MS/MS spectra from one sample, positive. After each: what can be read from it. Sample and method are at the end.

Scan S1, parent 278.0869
81.034:12[C5H5O+] 84.045:13[C4H6NO+] 85.029:11[C4H5O2+] 97.029:28[C5H5O2+] 116.108:25[C6H14NO+] 128.071:13[C6H10NO2+] 130.051:12[C5H8NO3+] 130.087:13[C6H12NO2+] 134.045:20[C4H8NO4+] 144.102:11[C7H14NO2+] 145.106:13 214.088:13 232.082:31[C9H14NO6+ loss of CH2O2] 232.118:21 242.103:63 260.077:17[C10H14NO7+ loss of H2O] 260.114:100 260.149:12
ID: Tentative composition C10H16NO8+. RT 156 s.

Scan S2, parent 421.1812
81.034:12[C5H5O+] 85.029:7[C4H5O2+] 97.029:11[C5H5O2+] 126.055:8[C6H8NO2+] 127.040:10[C6H7O3+] 128.071:8[C6H10NO2+] 130.051:9[C5H8NO3+] 169.036:7 211.109:7[C10H15N2O3+] 213.124:14[C10H17N2O3+] 259.128:20 291.134:12 305.150:19[C16H21N2O4+] 337.140:100 349.141:9[C17H21N2O6+ loss of H8O4] 367.150:16[C17H23N2O7+ loss of 3 H2O] 403.139:10 404.159:9[C17H26NO10+ loss of NH3]
ID: C17H29N2O10+; most likely C17H28N2O10 as [M+H]+. No structure assigned. RT 157 s.

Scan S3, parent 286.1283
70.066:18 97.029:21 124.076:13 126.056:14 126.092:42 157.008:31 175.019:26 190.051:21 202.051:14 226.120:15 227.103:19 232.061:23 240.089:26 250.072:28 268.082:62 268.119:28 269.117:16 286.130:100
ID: Losses from the precursor: H2O to 268.119, C6H10O5 to 124.076. Low-mass fragments fit 126.092 C7H12NO+, 126.056 C6H8NO2+, 124.076 C7H10NO+, 97.029 C5H5O2+, 70.066 C4H8N+. RT 156 s.

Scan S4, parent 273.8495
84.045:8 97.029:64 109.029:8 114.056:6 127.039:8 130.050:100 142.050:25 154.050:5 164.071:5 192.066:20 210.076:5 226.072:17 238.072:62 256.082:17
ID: Unknown. RT 158 s.

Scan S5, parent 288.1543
70.066:6[C4H8N+] 85.029:11[C4H5O2+] 97.029:5[C5H5O2+] 108.045:28[C6H6NO+] 126.055:100[C6H8NO2+] 127.040:4[C6H7O3+]
ID: C12H22N3O5+; most likely C12H21N3O5 as [M+H]+. No structure assigned. RT 156 s.

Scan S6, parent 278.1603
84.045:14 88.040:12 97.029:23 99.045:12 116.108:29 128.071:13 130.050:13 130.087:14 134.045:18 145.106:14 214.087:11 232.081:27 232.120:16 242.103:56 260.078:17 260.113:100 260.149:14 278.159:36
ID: Losses from the precursor: C2H6O to 232.120, C6H10O5 to 116.108. Low-mass fragments fit 130.087 C6H12NO2+, 130.050 C5H8NO3+, 128.071 C6H10NO2+, 116.108 C6H14NO+, 99.045 C5H7O2+, 88.040 C3H6NO2+, 84.045 C4H6NO+. RT 156 s.

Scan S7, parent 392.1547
70.066:15[C4H8N+] 81.034:31[C5H5O+] 97.029:19[C5H5O2+] 102.056:16[C4H8NO2+] 111.045:19[C6H7O2+] 128.071:88[C6H10NO2+] 130.050:23[C5H8NO3+] 166.053:16 199.108:20 212.092:18[C10H14NO4+] 230.067:100[C9H12NO6+] 238.071:13 242.104:19[C11H16NO5+] 260.114:23[C11H18NO6+] 346.159:14 356.134:38[C16H22NO8+ loss of 2 H2O] 374.143:47 392.157:56[precursor]
ID: Tentative composition C16H26NO10+. This ion alone may not settle the call. RT 157 s.

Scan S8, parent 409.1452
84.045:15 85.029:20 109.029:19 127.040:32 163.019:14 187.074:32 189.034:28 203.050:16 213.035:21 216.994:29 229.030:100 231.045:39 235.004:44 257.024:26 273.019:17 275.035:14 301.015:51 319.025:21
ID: Low-mass fragments fit 127.040 C6H7O3+, 109.029 C6H5O2+, 85.029 C4H5O2+, 84.045 C4H6NO+. RT 156 s.

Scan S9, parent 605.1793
85.029:6[C4H5O2+] 130.087:5[C6H12NO2+] 196.097:5[C10H14NO3+] 216.124:5[C10H18NO4+] 234.134:5[C10H20NO5+] 244.118:12[C11H18NO5+] 245.122:5 262.130:23[C11H20NO6+] 263.132:8 296.075:21[C11H15NNaO7+] 299.072:4 314.085:100[C11H17NNaO8+] 353.085:24 371.091:5[C9H20N2NaO12+] 407.094:5[C14H19N2O12+] 425.105:35[C14H21N2O13+]
ID: Tentatively N-Fructosyl pyroglutamate, O=C(O)C1CCC(=O)N1CC1(O)OC(CO)C(O)C1O or a related isomer (C11H17NO8, [2M+Na]+). This ion alone may not settle the call. RT 157 s.

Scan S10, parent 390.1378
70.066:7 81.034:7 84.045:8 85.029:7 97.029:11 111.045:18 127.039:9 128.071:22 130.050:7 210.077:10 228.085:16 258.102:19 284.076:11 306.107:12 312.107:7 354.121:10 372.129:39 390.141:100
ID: Losses from the precursor: H2O to 372.129, C6H10O5 to 228.085, C6H12O6 to 210.077. Low-mass fragments fit 128.071 C6H10NO2+, 127.039 C6H7O3+, 111.045 C6H7O2+, 97.029 C5H5O2+, 85.029 C4H5O2+, 84.045 C4H6NO+, 81.034 C5H5O+, 70.066 C4H8N+. RT 158 s.

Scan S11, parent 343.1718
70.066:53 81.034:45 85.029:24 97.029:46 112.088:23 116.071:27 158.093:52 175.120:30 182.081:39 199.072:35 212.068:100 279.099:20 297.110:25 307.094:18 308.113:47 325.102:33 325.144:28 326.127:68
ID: Low-mass fragments fit 158.093 C6H12N3O2+, 116.071 C5H10NO2+, 112.088 C5H10N3+, 97.029 C5H5O2+, 85.029 C4H5O2+, 81.034 C5H5O+, 70.066 C4H8N+. RT 156 s.

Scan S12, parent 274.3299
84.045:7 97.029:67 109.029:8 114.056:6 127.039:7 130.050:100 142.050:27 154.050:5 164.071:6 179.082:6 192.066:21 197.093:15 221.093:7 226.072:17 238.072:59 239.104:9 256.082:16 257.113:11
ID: No annotation. RT 158 s.

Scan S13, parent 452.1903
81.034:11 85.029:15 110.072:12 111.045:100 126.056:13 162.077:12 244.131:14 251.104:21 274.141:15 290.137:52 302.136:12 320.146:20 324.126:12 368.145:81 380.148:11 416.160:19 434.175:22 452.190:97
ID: Low-mass fragments fit 126.056 C6H8NO2+, 111.045 C6H7O2+, 110.072 C5H8N3+, 85.029 C4H5O2+, 81.034 C5H5O+. RT 156 s.

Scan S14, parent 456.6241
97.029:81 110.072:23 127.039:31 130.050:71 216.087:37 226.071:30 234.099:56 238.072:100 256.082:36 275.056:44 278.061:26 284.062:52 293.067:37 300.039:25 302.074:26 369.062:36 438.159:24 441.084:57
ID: Low-mass fragments fit 130.050 C5H8NO3+, 127.039 C6H7O3+, 110.072 C5H8N3+, 97.029 C5H5O2+. RT 158 s.

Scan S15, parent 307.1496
70.066:12[C4H8N+] 72.082:46[C4H10N+] 84.045:21[C4H6NO+] 84.081:20[C5H10N+] 97.029:20[C5H5O2+] 126.092:40[C7H12NO+] 160.097:92[C7H14NO3+] 163.019:29 174.113:37[C8H16NO3+] 174.132:21 187.019:26 213.124:13[C10H17N2O3+ loss of C2H6O4] 217.030:12 223.145:100 243.100:18[C10H15N2O5+ loss of C2H8O2] 253.156:18 289.114:21 290.125:32[C12H20NO7+ loss of NH3]
ID: Tentative composition C12H23N2O7+. RT 158 s.

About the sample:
Source given for the study: cereal vinegar sediment (food)
Acquired on: Q Exactive HF-X
Study design: Untargeted LC-MS/MS profiling of the metabolite composition of cereal vinegar sediment, a precipitate from traditional grain vinegar. Runs are replicate extracts of the same sediment in positive mode; the hepatoprotective mouse study is not part of these runs.
Material: cereal vinegar sediment
Method: positive mode, HSS T3, Q Exactive HF-X
Extract: 80% methanol
Dataset: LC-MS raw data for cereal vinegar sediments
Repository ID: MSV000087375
